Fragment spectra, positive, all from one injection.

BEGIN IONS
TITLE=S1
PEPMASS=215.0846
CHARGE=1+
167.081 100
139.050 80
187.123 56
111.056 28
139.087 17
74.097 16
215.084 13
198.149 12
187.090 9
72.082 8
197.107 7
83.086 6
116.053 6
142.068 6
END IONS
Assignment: Ion formula probably C9H15N2O2S+. Confidence 0.51. Observed at 2.0 min.
Fragment ions: 72.082 C4H10N+ | 74.097 C4H12N+ | 83.086 C6H11+ | 111.056 C5H7N2O+ | 116.053 C5H10NS+ loss of C4H5NO2 | 139.050 C6H7N2O2+ loss of C3H8S | 139.087 C7H11N2O+ loss of C2H4OS | 142.068 C7H12NS+ loss of C2H3NO2 | 167.081 C8H11N2O2+ loss of CH4S | 187.090 C8H15N2OS+ loss of CO | 215.084 C9H15N2O2S+ (precursor)

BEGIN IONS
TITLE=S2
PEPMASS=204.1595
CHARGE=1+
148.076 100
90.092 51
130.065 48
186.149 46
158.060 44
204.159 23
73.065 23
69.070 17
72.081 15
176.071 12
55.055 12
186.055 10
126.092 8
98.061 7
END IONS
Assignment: Ion C10H22NO3+, likely [M+H]+ of C10H21NO3; structure open. Observed at 2.0 min.

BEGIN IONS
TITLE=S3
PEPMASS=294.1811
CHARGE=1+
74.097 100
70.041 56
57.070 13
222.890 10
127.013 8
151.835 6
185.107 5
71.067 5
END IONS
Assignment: Tentatively Cyclo(Tyr-Leu), CC(C)CC1NC(=O)C(Cc2ccc(O)cc2)NC1=O or a related isomer (C15H20N2O3, [M+NH4]+). This ion alone may not settle the call. Confidence 0.53. Observed at 2.1 min.
Fragment ions: 57.070 C4H9+ | 74.097 C4H12N+ | 185.107 C12H13N2+

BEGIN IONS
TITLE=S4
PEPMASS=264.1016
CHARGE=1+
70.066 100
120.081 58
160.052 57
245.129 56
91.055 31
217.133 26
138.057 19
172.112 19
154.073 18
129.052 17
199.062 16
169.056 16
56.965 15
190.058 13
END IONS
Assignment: Fragments with one fitting formula: 120.081 C8H10N+. Possible markers: 120.081 (phenylalanine immonium). Observed at 2.5 min.

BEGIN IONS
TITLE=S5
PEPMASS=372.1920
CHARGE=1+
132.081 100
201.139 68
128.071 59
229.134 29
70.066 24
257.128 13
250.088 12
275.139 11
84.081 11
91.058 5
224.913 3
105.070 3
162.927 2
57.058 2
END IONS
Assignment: Ion C20H26N3O4+, likely [M+H]+ of C20H25N3O4; structure open. Confidence 0.72. Observed at 2.6 min.
Fragment ions: 70.066 C4H8N+ | 84.081 C5H10N+ | 128.071 C6H10NO2+ | 132.081 C9H10N+ | 201.139 C13H17N2+ | 229.134 C14H17N2O+ | 257.128 C15H17N2O2+ | 275.139 C15H19N2O3+ loss of C5H7NO

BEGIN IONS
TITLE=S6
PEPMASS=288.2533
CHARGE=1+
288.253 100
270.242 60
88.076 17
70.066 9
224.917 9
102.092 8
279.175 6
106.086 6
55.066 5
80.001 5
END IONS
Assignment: Composition C16H34NO3+; not identified further. Observed at 3.2 min.

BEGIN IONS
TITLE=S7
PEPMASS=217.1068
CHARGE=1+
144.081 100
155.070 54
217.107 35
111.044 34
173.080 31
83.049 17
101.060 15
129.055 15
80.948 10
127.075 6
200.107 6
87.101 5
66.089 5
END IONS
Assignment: Ion formula probably C10H17O5+. Confidence 0.61. Observed at 3.4 min.
Fragment ions: 83.049 C5H7O+ | 101.060 C5H9O2+ | 111.044 C6H7O2+ | 127.075 C7H11O2+ loss of C3H6O3 | 129.055 C6H9O3+ loss of C4H8O2 | 155.070 C8H11O3+ loss of C2H6O2 | 173.080 C8H13O4+ loss of C2H4O | 217.107 C10H17O5+ (precursor)

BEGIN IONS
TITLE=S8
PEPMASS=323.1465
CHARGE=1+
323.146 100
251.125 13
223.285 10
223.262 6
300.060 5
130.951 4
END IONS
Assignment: Ion formula probably C15H24NaO6+. Observed at 5.0 min.

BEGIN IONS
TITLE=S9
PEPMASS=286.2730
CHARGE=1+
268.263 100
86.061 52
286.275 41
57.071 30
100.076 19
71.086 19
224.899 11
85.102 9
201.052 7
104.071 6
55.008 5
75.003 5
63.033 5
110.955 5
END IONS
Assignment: Ion C17H36NO2+, likely [M+H]+ of C17H35NO2; structure open. Confidence 0.87. Observed at 5.2 min.
Fragment ions: 57.071 C4H9+ | 71.086 C5H11+ | 85.102 C6H13+ | 86.061 C4H8NO+ | 100.076 C5H10NO+ | 104.071 C4H10NO2+ | 268.263 C17H34NO+ loss of H2O | 286.275 C17H36NO2+ (precursor)

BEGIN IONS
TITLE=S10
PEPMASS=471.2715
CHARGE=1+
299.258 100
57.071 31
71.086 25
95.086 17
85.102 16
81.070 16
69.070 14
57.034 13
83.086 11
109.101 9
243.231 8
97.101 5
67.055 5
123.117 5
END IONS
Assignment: Probably LPG 15:0, C21H43O9P, as [M+H]+. Confidence 0.89. Observed at 5.4 min.
Fragment ions: 57.034 C3H5O+ | 57.071 C4H9+ | 67.055 C5H7+ | 69.070 C5H9+ | 71.086 C5H11+ | 81.070 C6H9+ | 83.086 C6H11+ | 85.102 C6H13+ | 95.086 C7H11+ | 97.101 C7H13+ | 109.101 C8H13+ | 123.117 C9H15+ | 243.231 C15H31O2+ | 299.258 C18H35O3+

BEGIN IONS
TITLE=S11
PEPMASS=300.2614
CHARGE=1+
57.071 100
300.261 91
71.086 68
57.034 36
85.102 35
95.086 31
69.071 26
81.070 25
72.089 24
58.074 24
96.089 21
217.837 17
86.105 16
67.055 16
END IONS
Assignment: Probably MG 15:0, C18H36O4, as [M+H-H2O]+. The selected precursor is its M+1 isotope peak. Confidence 0.74. Observed at 5.4 min.

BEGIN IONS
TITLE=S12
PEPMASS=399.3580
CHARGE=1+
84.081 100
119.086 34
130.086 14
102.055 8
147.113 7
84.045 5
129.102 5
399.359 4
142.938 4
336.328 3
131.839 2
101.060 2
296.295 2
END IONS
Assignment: Likely 5-amino-2-(octadecanoylamino)pentanoic acid, CCCCCCCCCCCCCCCCCC(=O)NC(CCCN)C(=O)O or a close isomer (C23H46N2O3, [M+H]+). Class: Carboxylic acids and derivatives. Confidence 0.88. Observed at 5.6 min.
Fragment ions: 84.045 C4H6NO+ | 84.081 C5H10N+ | 102.055 C4H8NO2+ | 119.086 C9H11+ | 129.102 C6H13N2O+ | 130.086 C6H12NO2+ | 147.113 C6H15N2O2+ | 399.359 C23H47N2O3+ (precursor)

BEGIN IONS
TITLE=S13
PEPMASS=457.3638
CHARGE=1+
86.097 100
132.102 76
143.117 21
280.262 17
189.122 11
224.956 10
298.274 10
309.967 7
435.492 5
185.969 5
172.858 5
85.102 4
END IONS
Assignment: Ion C25H49N2O5+, likely [M+H]+ of C25H48N2O5; structure open. Class: Carboxylic acids and derivatives. Confidence 0.76. Observed at 6.0 min.
Fragment ions: 85.102 C6H13+ | 86.097 C5H12N+ | 132.102 C6H14NO2+ | 143.117 C7H15N2O+ | 298.274 C18H36NO2+

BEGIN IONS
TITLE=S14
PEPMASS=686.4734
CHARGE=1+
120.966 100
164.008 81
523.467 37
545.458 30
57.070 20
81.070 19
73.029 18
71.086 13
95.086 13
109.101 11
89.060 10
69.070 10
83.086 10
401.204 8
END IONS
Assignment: Composition C35H70NNaO8P+; not identified further. Confidence 0.97. Observed at 6.1 min.
Fragment ions: 57.070 C4H9+ | 69.070 C5H9+ | 71.086 C5H11+ | 73.029 C3H5O2+ | 81.070 C6H9+ | 83.086 C6H11+ | 95.086 C7H11+ | 109.101 C8H13+ | 164.008 C2H8NNaO4P+

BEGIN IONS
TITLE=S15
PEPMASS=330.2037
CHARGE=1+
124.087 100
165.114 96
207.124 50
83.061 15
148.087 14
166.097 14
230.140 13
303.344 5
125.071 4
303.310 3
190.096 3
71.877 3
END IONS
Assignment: Formula candidates: C16H24N7O+ (score 0.15, explains 85%). Fragments with one fitting formula: 166.097 C8H12N3O+, 165.114 C8H13N4+, 124.087 C6H10N3+, 83.061 C4H7N2+. Observed at 8.1 min.

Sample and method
Species: Bacillus subtilis
MS platform: Q Exactive HF
Preparation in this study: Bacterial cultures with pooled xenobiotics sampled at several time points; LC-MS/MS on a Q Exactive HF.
Run details: method: Q Exactive HF; time: time point 8
Data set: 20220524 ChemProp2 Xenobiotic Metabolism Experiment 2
